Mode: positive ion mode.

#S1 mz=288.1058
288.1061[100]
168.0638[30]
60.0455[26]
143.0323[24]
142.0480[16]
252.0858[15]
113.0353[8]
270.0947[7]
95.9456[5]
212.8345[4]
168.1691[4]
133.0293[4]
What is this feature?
Small ions: 113.0353 C4H5N2O2+. Formula: undetermined. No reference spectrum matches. tR 778 s.

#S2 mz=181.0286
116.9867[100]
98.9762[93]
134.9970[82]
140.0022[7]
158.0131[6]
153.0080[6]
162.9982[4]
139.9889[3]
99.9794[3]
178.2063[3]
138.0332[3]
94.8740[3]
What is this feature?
Probably not a sample metabolite as such: calcium adduct ion, CaC6H9N2O2+. (p = 0.89). tR 777 s.

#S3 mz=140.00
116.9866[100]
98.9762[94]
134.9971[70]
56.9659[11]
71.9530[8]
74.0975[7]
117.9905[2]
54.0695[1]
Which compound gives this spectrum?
Reads as inorganic or metal-containing ion. (p = 0.80). tR 781 s.

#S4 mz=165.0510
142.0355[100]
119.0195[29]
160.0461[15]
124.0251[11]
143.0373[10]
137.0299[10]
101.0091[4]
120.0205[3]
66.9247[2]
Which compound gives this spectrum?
Probably not a sample metabolite as such: magnesium adduct ion, MgC6H9N2O2+. (p = 0.94). tR 784 s.

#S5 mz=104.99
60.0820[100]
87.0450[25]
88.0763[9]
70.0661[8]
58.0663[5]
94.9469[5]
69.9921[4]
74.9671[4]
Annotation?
Formula: undetermined. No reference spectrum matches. tR 783 s.

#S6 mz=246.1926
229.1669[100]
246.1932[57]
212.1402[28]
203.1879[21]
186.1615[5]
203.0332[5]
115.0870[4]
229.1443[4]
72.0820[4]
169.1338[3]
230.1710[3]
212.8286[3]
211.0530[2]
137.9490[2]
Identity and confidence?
Formula: undetermined. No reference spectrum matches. tR 788 s.

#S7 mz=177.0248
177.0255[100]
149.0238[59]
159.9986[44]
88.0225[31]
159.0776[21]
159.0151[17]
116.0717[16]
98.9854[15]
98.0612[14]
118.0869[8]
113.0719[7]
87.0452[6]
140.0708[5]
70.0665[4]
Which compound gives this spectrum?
Formula: undetermined. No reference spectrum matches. tR 781 s.

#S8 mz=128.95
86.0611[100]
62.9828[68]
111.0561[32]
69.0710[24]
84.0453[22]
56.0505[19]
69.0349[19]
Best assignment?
Formula: undetermined. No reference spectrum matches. tR 779 s.

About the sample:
Organism: Caulobacter_sp
Mass spectrometer: Q Exactive
Preparation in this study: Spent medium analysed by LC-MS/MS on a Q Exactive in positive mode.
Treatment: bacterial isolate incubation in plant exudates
Method: Q Exactive, positive mode, LC-MS/MS
Strain: URHA0033
Material: spent medium
Project: Avena isolates exudates uptake
